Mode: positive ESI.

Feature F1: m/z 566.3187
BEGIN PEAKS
566.3188,0.13 precursor;
507.2458,1.00 C25H41NaO7P+;
146.9811,0.05 C2H5NaO4P+;
104.1066,0.53 C5H14NO+
END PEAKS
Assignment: Probably LPC 20:4, C28H50NO7P, as [M+Na]+. Observed at 13.1 min.

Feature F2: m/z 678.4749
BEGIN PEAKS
291.2305,0.76 C19H31O2+;
289.2519,0.04;
273.2203,0.06 C19H29O+;
247.2044,0.50 C17H27O+;
211.1312,0.03;
209.1159,0.07 C12H17O3+;
193.1222,0.03;
191.1054,0.05 C12H15O2+;
184.0726,0.05;
177.1112,0.19 C8H17O4+;
175.0959,0.03;
165.0902,0.22 C10H13O2+;
163.1106,0.04 C11H15O+;
149.0954,0.08 C10H13O+;
147.0798,0.14 C10H11O+;
133.0853,1.00 C6H13O3+;
131.0698,0.09 C6H11O3+;
121.0643,0.21 C8H9O+
END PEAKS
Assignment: [M+NH4]+ of C35H64O11; a weak lead is CCCCCCCCCc1ccc(OCCOCCOCCOCCOCCOCCOCCOCCOCCOCCO)cc1 or something close to it. Observed at 13.2 min.
Possible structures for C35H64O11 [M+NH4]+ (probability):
  CCCCCCCCCc1ccc(OCCOCCOCCOCCOCCOCCOCCOCCOCCOCCO)cc1, p=18%
  CC(C)CC(C)CC(C)c1ccc(OCCOCCOCCOCCOCCOCCOCCOCCOCCOCCO)cc1, p=6%
  CCC(C)CCC(CC)c1ccc(OCCOCCOCCOCCOCCOCCOCCOCCOCCOCCO)cc1, p=6%
  CCCCCCC(C)(C)c1ccc(OCCOCCOCCOCCOCCOCCOCCOCCOCCOCCO)cc1, p=4%
  CC(C)CCCCCCc1ccc(OCCOCCOCCOCCOCCOCCOCCOCCOCCOCCO)cc1, p=3%
  other, p=63%

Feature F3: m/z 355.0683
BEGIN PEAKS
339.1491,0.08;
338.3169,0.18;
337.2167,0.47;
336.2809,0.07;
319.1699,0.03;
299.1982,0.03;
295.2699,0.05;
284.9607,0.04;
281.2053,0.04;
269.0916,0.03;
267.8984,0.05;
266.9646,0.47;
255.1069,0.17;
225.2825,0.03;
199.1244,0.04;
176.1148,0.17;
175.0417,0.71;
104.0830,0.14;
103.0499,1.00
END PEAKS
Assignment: Likely siloxane background ion. A better scan would help confirm this. Observed at 13.1 min.

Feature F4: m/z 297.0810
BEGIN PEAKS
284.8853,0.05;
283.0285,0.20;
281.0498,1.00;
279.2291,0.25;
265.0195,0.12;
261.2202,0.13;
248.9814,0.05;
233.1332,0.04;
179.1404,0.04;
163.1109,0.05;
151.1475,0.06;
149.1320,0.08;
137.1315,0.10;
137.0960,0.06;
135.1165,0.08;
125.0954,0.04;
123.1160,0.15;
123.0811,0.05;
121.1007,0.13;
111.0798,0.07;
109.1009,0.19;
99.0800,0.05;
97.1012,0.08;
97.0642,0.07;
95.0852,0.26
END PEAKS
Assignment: Likely siloxane background ion. Observed at 12.8 min.

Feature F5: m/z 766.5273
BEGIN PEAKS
291.2305,0.71 C19H31O2+;
289.2521,0.04 C20H33O+;
273.2201,0.08 C19H29O+;
247.2042,0.63 C17H27O+;
211.1318,0.04 C12H19O3+;
209.1163,0.05 C12H17O3+;
193.1208,0.04;
191.1054,0.05 C12H15O2+;
177.1114,0.19 C8H17O4+;
175.0953,0.08 C8H15O4+;
165.0903,0.16 C10H13O2+;
163.1112,0.03;
149.0952,0.07 C10H13O+;
147.0798,0.19 C10H11O+;
135.0789,0.03;
133.0853,1.00 C6H13O3+;
131.0697,0.10 C6H11O3+;
121.0641,0.18 C8H9O+
END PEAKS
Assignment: [M+NH4]+ of C39H72O13; a weak lead is CCCCCCCCCc1ccc(OCCOCCOCCOCCOCCOCCOCCOCCOCCOCCOCCOCCO)cc1 or something close to it. Class: Phenol ethers. Observed at 12.8 min.
Possible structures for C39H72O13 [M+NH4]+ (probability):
  CCCCCCCCCc1ccc(OCCOCCOCCOCCOCCOCCOCCOCCOCCOCCOCCOCCO)cc1, p=23%
  CCC(C)CCC(CC)c1ccc(OCCOCCOCCOCCOCCOCCOCCOCCOCCOCCOCCOCCO)cc1, p=4%
  CCCCCCC(C)(C)c1ccc(OCCOCCOCCOCCOCCOCCOCCOCCOCCOCCOCCOCCO)cc1, p=3%
  other, p=70%

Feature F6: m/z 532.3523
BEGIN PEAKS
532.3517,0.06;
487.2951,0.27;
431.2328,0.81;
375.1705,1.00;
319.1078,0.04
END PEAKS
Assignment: Mass differences fit C2H7N to 487.2951. Tentative formulas, best first: C31H51NO4P+, score 0.20. Observed at 12.9 min.

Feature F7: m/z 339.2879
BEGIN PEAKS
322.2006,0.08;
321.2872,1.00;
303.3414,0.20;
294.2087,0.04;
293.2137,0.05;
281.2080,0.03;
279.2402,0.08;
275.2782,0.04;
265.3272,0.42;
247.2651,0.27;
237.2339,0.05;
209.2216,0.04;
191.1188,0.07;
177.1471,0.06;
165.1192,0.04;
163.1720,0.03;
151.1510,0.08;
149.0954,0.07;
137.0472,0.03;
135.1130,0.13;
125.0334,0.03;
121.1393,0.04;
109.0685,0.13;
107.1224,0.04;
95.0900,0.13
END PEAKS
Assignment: Ion formula C21H39O3+; adduct and structure open. A better scan would help confirm this. Some main peaks are unassigned, so the spectrum may be mixed. Observed at 12.7 min.

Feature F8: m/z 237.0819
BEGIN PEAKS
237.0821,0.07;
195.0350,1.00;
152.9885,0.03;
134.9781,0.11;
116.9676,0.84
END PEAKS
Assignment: Reads as calcium adduct ion (CaC8H21O3S+). Observed at 12.6 min.

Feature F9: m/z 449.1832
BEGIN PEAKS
449.1823,0.05 precursor;
417.1574,0.13 C19H31O6P2+;
387.1466,0.04;
371.1964,0.04;
361.0949,0.12 C15H23O6P2+;
353.1864,0.06 C19H30O4P+;
331.0844,0.03;
323.1750,0.04 C18H28O3P+;
243.0169,0.71 C6H13O6P2+;
215.0820,0.05 C10H16O3P+;
213.0065,0.15 C5H11O5P2+;
211.0504,0.04;
210.9905,0.04;
197.0562,0.05;
179.0457,0.13 C6H12O4P+;
165.0303,0.28 C5H10O4P+;
159.0197,0.05 C6H8O3P+;
149.0354,0.11 C5H10O3P+;
147.0198,0.45 C5H8O3P+;
117.0096,1.00;
97.0046,0.09 CH6O3P+
END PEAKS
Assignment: Best ion formula, uncertain: C20H35O7P2+. Observed at 13.0 min.

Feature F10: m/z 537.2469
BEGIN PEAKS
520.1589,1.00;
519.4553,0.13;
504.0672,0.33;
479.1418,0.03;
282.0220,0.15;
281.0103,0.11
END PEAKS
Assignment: Likely siloxane background ion. A better scan would help confirm this. Observed at 12.5 min.

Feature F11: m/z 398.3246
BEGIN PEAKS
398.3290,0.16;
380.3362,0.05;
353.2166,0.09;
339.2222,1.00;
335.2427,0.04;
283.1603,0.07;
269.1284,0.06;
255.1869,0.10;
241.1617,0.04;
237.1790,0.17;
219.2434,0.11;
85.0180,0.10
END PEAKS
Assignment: Ion formula C23H44NO4+; adduct and structure open. A better scan would help confirm this. Some main peaks are unassigned, so the spectrum may be mixed. Observed at 12.7 min.

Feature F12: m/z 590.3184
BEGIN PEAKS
531.2455,1.00 C27H41NaO7P+;
407.2544,0.05;
385.2722,0.03;
291.2306,0.05 C19H31O2+;
247.2043,0.03;
146.9812,0.11 C2H5NaO4P+;
133.0854,0.06;
104.1066,0.50 C5H14NO+
END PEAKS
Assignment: Probably LPC 22:6, C30H50NO7P, as [M+Na]+. Observed at 12.8 min.

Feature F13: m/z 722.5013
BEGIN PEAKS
291.2307,0.78 C19H31O2+;
289.2491,0.05;
273.2207,0.06 C19H29O+;
247.2043,0.62 C17H27O+;
211.1309,0.03;
209.1166,0.06 C12H17O3+;
193.1208,0.05 C12H17O2+;
191.1051,0.04 C12H15O2+;
184.0723,0.03;
177.1116,0.17 C8H17O4+;
175.0955,0.04;
165.0901,0.15 C10H13O2+;
163.1109,0.03;
149.0956,0.09 C10H13O+;
147.0799,0.16 C10H11O+;
135.0795,0.03;
133.0854,1.00 C6H13O3+;
131.0701,0.09 C6H11O3+;
121.0644,0.20 C8H9O+
END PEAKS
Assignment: [M+NH4]+ of C37H68O12; a weak lead is CCCCCCCCCc1ccc(OCCOCCOCCOCCOCCOCCOCCOCCOCCOCCOCCO)cc1 or something close to it. Class: Phenol ethers. Observed at 13.0 min.
Possible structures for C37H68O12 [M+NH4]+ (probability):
  CCCCCCCCCc1ccc(OCCOCCOCCOCCOCCOCCOCCOCCOCCOCCOCCO)cc1, p=22%
  CCCCCCC(C)(C)c1ccc(OCCOCCOCCOCCOCCOCCOCCOCCOCCOCCOCCO)cc1, p=5%
  CCC(C)CCC(CC)c1ccc(OCCOCCOCCOCCOCCOCCOCCOCCOCCOCCOCCO)cc1, p=5%
  CCCCCC(C)(CC)c1ccc(OCCOCCOCCOCCOCCOCCOCCOCCOCCOCCOCCO)cc1, p=4%
  other, p=64%

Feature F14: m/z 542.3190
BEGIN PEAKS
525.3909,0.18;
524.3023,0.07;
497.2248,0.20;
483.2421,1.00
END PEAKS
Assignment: Ion formula C26H50NNaO7P+; adduct and structure open. A better scan would help confirm this. Some main peaks are unassigned, so the spectrum may be mixed. Observed at 13.4 min.

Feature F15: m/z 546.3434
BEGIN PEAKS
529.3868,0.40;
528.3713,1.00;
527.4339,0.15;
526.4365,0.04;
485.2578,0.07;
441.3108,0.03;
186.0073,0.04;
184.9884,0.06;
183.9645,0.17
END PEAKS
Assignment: Best ion formula, uncertain: C28H51NO7P+. The selected precursor is its M+2 isotope peak. Observed at 13.1 min.

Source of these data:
Organism or sample type: Mus musculus
Acquired on: LTQ Orbitrap Velos Pro
Time: 2 days
Material: lung
Method: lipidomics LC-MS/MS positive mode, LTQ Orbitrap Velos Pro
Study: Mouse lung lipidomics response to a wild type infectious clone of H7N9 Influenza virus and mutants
